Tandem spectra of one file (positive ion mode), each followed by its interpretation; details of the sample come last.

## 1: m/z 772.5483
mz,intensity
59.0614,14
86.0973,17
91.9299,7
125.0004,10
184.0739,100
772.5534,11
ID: Likely the lipid PC 34:3;O (C42H78NO9P, [M+H]+). Retention time: 632 s.
Fragment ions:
  772.5534 = C42H79NO9P+ precursor
  125.0004 = C2H6O4P+
  86.0973 = C5H12N+

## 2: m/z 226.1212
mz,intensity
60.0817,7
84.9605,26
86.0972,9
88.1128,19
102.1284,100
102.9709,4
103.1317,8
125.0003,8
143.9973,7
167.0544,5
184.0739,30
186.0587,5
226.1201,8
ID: Candidate ion formulas, none certain: C8H21NO4P+ (55% of fragment height). By mass alone: 102.1284 C6H16N+, 88.1128 C5H14N+, 86.0972 C5H12N+, 60.0817 C3H10N+. Retention time: 96 s.

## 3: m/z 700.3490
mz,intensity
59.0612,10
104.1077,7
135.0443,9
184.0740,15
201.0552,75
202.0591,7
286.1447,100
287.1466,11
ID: By mass alone: 104.1077 C5H14NO+, 59.0612 C2H7N2+. Retention time: 125 s.

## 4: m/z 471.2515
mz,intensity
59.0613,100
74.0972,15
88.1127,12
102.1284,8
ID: By mass alone: 102.1284 C6H16N+, 88.1127 C5H14N+, 74.0972 C4H12N+, 59.0613 C2H7N2+. Retention time: 152 s.

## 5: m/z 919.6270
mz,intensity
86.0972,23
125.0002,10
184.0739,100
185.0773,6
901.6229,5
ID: Tentative composition C48H90N2O12P+. The selected precursor is its M+2 isotope peak. Retention time: 760 s.

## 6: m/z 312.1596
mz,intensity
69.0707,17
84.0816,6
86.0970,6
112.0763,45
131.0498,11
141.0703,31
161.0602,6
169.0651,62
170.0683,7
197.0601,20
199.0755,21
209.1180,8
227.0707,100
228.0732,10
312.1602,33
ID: Likely Piperettine, O=C(C=CC=CC=Cc1ccc2c(c1)OCO2)N1CCCCC1 (C19H21NO3, [M+H]+). Retention time: 134 s.
Fragment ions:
  312.1602 = C19H22NO3+ precursor
  227.0707 = C14H11O3+ (loss of C5H11N)
  209.1180 = C12H17O3+ (loss of C7H5N)
  199.0755 = C13H11O2+ (loss of C6H11NO)
  197.0601 = C13H9O2+ (loss of C6H13NO)
  169.0651 = C12H9O+ (loss of C7H13NO2)
  161.0602 = C10H9O2+ (loss of C9H13NO)
  141.0703 = C11H9+ (loss of C8H13NO3)
  131.0498 = C9H7O+ (loss of C10H15NO2)
  112.0763 = C6H10NO+
  86.0970 = C5H12N+
  84.0816 = C5H10N+ tetrahydropyridinium (piperidine type)
  69.0707 = C5H9+
Candidates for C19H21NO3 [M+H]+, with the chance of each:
  71% Piperettine, O=C(C=CC=CC=Cc1ccc2c(c1)OCO2)N1CCCCC1
  29% not listed

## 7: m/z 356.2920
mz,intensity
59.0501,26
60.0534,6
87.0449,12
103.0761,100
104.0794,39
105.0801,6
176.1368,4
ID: By mass alone: 87.0449 C4H7O2+, 59.0501 C3H7O+. Retention time: 7 s.

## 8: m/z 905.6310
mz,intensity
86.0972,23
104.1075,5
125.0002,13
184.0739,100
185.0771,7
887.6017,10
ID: By mass alone: 104.1075 C5H14NO+, 86.0972 C5H12N+. Retention time: 777 s.

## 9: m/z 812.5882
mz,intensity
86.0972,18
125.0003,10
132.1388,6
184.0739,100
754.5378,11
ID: By mass alone: 132.1388 C7H18NO+, 86.0972 C5H12N+. Retention time: 625 s.

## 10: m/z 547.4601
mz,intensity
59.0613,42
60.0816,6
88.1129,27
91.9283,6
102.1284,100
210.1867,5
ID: Candidate ion formulas, none certain: C37H59N2O+ (77% of fragment height). By mass alone: 102.1284 C6H16N+, 88.1129 C5H14N+, 60.0816 C3H10N+, 59.0613 C2H7N2+. Retention time: 569 s.

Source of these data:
Source: Homo sapiens
MS platform: Q-Exactive
Study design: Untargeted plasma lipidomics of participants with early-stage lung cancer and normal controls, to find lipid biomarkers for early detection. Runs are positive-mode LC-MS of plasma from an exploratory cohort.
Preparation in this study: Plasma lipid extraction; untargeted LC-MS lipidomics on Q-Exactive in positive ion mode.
Clinical group: normal control
Method: positive mode LC-MS, Q-Exactive
Material: plasma
Dataset: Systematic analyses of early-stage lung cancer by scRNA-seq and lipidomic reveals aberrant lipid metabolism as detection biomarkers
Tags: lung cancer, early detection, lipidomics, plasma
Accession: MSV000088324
